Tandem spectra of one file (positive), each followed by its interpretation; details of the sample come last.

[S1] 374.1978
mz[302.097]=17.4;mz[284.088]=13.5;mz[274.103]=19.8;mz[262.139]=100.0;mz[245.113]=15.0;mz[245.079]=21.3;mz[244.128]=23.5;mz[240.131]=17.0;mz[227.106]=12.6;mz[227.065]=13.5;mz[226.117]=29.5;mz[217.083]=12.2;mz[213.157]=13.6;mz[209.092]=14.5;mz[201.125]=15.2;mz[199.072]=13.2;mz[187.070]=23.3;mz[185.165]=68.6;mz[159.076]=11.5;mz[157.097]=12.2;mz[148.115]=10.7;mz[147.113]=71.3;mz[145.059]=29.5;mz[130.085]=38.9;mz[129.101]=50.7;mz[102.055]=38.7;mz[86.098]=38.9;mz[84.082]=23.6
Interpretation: Low-mass fragments fit 159.076 C6H11N2O3+, 145.059 C5H9N2O3+, 102.055 C4H8NO2+. Formula: undetermined. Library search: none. Retention time: 130 s.

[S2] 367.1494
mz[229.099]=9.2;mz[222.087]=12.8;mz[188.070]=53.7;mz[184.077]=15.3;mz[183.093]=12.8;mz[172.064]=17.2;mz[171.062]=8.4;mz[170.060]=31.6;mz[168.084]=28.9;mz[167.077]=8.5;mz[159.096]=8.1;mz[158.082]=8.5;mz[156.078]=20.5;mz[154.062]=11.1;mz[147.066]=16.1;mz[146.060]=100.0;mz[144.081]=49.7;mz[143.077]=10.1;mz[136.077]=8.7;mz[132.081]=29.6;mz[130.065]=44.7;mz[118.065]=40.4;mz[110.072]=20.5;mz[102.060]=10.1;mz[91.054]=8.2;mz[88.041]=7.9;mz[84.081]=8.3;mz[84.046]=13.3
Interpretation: Likely 1-beta-D-Glucopyranosyl-L-tryptophan, NC(Cc1cn(C2OC(CO)C(O)C(O)C2O)c2ccccc12)C(=O)O or a close isomer (C17H22N2O7, [M+H]+). Class: Nucleoside and nucleotide analogues. Retention time: 136 s.
Candidates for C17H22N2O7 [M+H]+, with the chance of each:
1-beta-D-Glucopyranosyl-L-tryptophan, NC(Cc1cn(C2OC(CO)C(O)C(O)C2O)c2ccccc12)C(=O)O, p=0.33
Tryptophan 2-C-mannoside, NC(Cc1c(C2OC(CO)C(O)C(O)C2O)[nH]c2ccccc12)C(=O)O, p=0.25
NC(Cc1c[nH]c2ccccc12)C(=O)OC1C(O)OC(CO)C(O)C1O, p=0.05
O=C(O)C(Cc1c[nH]c2ccccc12)NC1OC(CO)C(O)C(O)C1O, p=0.03
none of these, p=0.34

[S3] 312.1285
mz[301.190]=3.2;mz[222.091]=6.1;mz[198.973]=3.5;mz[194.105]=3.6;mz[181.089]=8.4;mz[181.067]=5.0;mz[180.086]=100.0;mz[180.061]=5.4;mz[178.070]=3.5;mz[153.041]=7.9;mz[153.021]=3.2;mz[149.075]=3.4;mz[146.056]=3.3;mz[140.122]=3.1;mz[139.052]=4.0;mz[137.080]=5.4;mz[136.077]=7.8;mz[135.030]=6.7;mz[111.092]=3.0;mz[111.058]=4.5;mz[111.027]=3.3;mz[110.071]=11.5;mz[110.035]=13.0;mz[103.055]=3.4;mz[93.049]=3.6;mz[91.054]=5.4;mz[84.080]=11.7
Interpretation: Losses from the precursor: C5H8O4 to 180.086. [M+H]+ of C12H17N5O5; best candidate, uncertain: N2,N2-Dimethylguanosine, CN(C)c1nc2c(ncn2C2OC(CO)C(O)C2O)c(=O)[nH]1. Class: Purine nucleosides. Retention time: 138 s.
Candidates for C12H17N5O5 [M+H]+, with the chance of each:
N2,N2-Dimethylguanosine, CN(C)c1nc2c(ncn2C2OC(CO)C(O)C2O)c(=O)[nH]1, p=0.58
none of these, p=0.42

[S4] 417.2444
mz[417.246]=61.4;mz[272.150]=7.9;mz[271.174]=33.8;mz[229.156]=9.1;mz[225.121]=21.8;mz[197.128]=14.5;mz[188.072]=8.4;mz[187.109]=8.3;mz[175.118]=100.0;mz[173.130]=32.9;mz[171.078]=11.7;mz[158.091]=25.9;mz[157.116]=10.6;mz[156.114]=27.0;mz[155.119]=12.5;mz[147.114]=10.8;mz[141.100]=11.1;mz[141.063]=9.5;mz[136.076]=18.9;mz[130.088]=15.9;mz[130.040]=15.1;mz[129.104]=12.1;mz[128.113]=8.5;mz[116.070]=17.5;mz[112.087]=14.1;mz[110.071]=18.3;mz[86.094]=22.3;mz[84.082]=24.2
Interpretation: Ion formula probably C17H33N6O6+. Retention time: 142 s.
Candidates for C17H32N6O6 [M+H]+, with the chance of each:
CC(C)CC(NC(=O)CCC(N)C(=O)O)C(=O)NC(CCCN=C(N)N)C(=O)O, p=0.23
glutamylleucylarginine, CC(C)CC(NC(=O)C(N)CCC(=O)O)C(=O)NC(CCCN=C(N)N)C(=O)O, p=0.07
glutamylisoleucylarginine, CCC(C)C(NC(=O)C(N)CCC(=O)O)C(=O)NC(CCCN=C(N)N)C(=O)O, p=0.05
none of these, p=0.65

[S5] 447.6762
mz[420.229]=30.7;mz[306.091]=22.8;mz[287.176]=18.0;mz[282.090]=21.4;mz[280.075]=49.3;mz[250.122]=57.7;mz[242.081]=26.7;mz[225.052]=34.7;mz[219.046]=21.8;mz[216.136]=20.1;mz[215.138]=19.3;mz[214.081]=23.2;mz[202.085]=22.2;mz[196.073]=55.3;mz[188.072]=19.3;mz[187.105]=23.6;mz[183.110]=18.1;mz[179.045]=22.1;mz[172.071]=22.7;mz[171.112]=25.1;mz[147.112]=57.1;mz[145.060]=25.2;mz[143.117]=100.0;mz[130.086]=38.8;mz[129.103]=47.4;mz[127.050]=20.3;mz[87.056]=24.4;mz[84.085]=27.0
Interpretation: Low-mass fragments fit 129.103 C6H13N2O+, 87.056 C3H7N2O+. Formula: undetermined. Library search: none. Retention time: 143 s.

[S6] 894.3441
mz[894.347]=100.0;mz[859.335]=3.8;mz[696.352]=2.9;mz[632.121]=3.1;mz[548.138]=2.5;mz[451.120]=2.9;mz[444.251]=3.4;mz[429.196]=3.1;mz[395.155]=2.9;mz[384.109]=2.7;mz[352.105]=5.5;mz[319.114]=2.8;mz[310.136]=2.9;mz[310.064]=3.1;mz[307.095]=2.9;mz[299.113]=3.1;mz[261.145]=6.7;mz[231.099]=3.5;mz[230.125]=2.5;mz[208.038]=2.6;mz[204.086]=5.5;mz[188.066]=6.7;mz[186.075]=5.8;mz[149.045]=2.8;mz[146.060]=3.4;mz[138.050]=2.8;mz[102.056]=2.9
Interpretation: C35H60NO25+; most likely C35H59NO25 as [M+H]+. No structure assigned. A better scan would help confirm this. Retention time: 143 s.
Candidates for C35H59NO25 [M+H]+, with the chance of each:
C=CCOC1OC(CO)C(OC2OC(CO)C(O)C(OC3OC(CO)C(O)C(OC4OC(CO)C(O)C(O)C4OC4OC(C)C(O)C(O)C4O)C3NC(C)=O)C2O)C(O)C1O, p=0.25
none of these, p=0.75

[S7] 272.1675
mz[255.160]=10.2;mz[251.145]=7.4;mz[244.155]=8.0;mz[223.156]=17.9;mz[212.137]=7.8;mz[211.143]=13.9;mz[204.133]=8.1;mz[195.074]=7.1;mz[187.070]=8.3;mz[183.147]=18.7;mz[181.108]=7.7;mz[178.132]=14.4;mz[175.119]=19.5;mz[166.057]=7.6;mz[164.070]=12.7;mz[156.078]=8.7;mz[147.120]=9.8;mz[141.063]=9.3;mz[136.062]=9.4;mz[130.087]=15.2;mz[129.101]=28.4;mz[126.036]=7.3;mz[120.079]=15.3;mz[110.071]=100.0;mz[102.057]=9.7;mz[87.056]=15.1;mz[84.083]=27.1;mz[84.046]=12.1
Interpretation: Formula: undetermined. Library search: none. Retention time: 144 s.

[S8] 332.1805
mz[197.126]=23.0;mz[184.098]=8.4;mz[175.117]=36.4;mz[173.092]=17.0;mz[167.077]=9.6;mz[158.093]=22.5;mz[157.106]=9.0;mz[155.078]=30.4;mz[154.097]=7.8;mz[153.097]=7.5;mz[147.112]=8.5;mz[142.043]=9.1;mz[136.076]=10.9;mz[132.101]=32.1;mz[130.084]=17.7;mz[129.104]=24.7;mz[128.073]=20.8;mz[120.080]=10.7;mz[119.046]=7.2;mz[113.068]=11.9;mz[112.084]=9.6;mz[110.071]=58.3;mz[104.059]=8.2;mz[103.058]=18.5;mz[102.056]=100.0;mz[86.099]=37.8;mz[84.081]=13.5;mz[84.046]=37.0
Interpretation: Ion formula probably C14H26N3O6+. Retention time: 147 s.
Candidates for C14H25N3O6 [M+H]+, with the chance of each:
Glu-Ala-Leu, CC(C)CC(NC(=O)C(C)NC(=O)C(N)CCC(=O)O)C(=O)O, p=0.16
Ala-Glu-Ile, CCC(C)C(NC(=O)C(CCC(=O)O)NC(=O)C(C)N)C(=O)O, p=0.04
none of these, p=0.80

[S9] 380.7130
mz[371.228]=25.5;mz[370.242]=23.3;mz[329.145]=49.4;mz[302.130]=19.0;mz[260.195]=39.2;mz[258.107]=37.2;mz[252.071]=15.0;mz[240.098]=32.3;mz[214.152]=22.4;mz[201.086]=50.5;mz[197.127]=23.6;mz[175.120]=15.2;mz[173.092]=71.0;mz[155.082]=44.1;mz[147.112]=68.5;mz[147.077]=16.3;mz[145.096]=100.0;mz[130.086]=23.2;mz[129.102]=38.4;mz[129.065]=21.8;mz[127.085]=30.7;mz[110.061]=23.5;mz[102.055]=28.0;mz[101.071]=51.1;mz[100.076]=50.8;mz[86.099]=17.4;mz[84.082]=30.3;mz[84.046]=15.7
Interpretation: Low-mass fragments fit 147.112 C6H15N2O2+, 145.096 C6H13N2O2+, 101.071 C4H9N2O+. Formula: undetermined. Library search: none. Retention time: 149 s.

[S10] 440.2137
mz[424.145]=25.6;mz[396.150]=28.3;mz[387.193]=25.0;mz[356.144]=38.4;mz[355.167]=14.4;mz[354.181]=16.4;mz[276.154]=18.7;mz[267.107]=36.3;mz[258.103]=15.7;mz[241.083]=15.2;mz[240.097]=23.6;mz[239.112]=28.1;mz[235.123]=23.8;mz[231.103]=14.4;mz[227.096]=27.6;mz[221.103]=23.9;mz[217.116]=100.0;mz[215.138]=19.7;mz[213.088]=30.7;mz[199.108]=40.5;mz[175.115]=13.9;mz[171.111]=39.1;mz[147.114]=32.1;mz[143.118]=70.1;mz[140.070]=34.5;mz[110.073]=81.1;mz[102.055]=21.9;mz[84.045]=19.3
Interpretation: Low-mass fragments fit 102.055 C4H8NO2+, 84.045 C4H6NO+. Formula: undetermined. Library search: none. Retention time: 149 s.

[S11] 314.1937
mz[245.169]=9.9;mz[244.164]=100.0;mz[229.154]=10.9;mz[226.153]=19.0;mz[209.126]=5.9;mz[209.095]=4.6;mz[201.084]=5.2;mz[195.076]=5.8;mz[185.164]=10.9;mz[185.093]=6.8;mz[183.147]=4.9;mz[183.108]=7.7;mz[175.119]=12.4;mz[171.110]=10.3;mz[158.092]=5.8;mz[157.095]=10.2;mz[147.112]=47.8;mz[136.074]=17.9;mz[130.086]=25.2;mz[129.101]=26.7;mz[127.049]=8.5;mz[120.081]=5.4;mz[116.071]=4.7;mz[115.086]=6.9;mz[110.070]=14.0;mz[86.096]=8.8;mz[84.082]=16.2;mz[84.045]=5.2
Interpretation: Low-mass fragments fit 147.112 C6H15N2O2+, 115.086 C5H11N2O+, 86.096 C5H12N+. Formula: undetermined. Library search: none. Retention time: 151 s.

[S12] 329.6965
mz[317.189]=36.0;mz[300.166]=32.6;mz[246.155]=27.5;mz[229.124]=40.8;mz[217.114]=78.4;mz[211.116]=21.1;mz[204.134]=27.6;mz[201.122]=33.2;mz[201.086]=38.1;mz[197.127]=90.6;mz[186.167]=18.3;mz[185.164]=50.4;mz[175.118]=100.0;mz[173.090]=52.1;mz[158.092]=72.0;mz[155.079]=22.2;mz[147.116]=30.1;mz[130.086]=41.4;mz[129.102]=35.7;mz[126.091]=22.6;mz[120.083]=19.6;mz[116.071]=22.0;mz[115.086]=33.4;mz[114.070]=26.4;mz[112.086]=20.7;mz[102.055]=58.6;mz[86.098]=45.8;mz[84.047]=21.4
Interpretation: Low-mass fragments fit 116.071 C5H10NO2+, 115.086 C5H11N2O+, 102.055 C4H8NO2+. Formula: undetermined. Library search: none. Retention time: 152 s.

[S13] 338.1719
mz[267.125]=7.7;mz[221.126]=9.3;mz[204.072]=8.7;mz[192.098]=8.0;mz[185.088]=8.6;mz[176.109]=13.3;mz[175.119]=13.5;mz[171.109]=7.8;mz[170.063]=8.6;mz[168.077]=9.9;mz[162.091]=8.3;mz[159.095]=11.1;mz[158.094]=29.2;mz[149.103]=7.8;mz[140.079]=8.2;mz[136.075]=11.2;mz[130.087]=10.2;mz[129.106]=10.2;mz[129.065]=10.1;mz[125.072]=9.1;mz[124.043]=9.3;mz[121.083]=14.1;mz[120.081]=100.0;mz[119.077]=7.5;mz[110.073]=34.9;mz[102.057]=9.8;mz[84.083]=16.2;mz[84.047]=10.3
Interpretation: Ion formula probably C16H24N3O5+. The call may need more than this one scan. Retention time: 153 s.
Candidates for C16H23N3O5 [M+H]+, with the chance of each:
Val-Gly-Tyr, CC(C)C(N)C(=O)NCC(=O)NC(Cc1ccc(O)cc1)C(=O)O, p=0.21
none of these, p=0.79

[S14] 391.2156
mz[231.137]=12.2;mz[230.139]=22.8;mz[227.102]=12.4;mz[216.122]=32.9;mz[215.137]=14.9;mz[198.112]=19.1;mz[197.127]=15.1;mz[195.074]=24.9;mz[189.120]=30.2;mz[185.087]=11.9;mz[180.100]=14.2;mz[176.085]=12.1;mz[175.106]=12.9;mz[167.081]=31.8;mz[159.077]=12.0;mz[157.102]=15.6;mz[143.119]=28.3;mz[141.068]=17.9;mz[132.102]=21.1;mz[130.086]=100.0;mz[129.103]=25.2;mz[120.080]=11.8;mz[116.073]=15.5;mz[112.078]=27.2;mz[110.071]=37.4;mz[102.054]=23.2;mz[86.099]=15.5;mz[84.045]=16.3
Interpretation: Low-mass fragments fit 132.102 C6H14NO2+, 129.103 C6H13N2O+, 102.054 C4H8NO2+. Formula: undetermined. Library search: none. Retention time: 155 s.

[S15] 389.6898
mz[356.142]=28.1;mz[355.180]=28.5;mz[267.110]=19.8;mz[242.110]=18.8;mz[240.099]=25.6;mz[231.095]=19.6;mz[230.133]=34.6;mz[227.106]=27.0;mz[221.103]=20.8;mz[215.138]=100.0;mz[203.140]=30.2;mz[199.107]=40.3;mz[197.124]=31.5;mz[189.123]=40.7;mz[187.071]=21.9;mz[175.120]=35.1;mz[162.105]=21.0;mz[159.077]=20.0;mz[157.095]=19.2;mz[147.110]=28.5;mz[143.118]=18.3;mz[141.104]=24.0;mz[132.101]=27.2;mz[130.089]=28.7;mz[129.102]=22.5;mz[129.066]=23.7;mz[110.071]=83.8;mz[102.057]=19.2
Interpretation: Low-mass fragments fit 143.118 C7H15N2O+. Formula: undetermined. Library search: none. Retention time: 157 s.

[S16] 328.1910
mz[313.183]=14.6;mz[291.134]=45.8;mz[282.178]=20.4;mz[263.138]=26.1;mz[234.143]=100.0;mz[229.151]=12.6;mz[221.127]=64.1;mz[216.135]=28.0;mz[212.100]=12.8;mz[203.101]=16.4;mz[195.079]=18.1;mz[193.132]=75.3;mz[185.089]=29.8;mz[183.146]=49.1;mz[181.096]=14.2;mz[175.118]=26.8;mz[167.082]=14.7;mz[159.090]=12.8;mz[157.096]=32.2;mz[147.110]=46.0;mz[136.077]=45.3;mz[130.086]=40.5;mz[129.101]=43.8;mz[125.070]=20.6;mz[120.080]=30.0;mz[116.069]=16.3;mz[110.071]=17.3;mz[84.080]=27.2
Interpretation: Low-mass fragments fit 84.080 C5H10N+. Formula: undetermined. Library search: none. Retention time: 157 s.

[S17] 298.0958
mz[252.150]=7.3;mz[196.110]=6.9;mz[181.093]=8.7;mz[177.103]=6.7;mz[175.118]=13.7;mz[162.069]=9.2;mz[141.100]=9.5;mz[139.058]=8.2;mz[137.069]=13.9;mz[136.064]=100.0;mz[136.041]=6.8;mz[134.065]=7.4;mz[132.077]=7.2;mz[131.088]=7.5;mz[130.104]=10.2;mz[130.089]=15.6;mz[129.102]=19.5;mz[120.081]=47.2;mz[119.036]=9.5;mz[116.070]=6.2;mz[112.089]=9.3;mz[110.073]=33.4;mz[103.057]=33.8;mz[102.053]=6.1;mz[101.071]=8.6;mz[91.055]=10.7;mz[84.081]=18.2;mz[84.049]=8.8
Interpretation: [M+H]+ of C11H15N5O3S; best candidate, uncertain: 5'-methylthioadenosine, CSCC1OC(n2cnc3c(N)ncnc32)C(O)C1O. A better scan would help confirm this. Retention time: 158 s.
Candidates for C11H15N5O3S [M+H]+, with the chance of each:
5'-methylthioadenosine, CSCC1OC(n2cnc3c(N)ncnc32)C(O)C1O, p=0.64
none of these, p=0.36

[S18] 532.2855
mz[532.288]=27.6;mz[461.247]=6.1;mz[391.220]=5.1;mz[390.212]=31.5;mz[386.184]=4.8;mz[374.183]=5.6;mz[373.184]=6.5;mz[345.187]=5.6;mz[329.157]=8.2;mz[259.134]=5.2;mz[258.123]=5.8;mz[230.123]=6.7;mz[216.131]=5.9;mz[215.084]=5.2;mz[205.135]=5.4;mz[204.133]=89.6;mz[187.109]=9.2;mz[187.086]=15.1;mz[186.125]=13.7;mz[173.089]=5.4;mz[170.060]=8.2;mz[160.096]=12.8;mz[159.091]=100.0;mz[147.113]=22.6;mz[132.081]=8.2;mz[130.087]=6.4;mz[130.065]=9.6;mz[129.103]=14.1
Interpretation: [M+H]+ of C25H37N7O6; a weak lead is CC(N)C(=O)NC(C)C(=O)NC(Cc1c[nH]c2ccccc12)C(=O)NCC(=O)NC(CCCCN)C(=O)O or something close to it. Class: Polypeptides. Retention time: 159 s.
Candidates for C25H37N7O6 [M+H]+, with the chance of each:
CC(N)C(=O)NC(C)C(=O)NC(Cc1c[nH]c2ccccc12)C(=O)NCC(=O)NC(CCCCN)C(=O)O, p=0.69
none of these, p=0.31

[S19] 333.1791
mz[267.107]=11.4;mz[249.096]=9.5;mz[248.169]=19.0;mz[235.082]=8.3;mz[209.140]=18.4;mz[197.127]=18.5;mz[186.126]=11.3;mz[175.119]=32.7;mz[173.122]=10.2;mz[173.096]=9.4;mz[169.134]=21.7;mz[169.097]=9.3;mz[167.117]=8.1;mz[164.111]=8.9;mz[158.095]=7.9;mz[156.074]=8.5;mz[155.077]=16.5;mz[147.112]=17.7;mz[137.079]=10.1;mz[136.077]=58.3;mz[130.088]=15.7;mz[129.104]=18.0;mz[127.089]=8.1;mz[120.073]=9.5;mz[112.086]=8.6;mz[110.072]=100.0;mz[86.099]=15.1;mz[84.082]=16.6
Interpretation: Low-mass fragments fit 169.134 C9H17N2O+, 147.112 C6H15N2O2+. Formula: undetermined. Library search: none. Retention time: 159 s.

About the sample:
Organism: Mus musculus
Instrument: maXis
Background: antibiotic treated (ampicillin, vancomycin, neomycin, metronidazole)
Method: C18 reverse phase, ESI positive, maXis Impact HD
Material: ileum
Treatment: gavage of Glycocholic acid
Health: healthy
Extract: methanol-water (7:3)
Study: Antibiotic Mice All Tissue
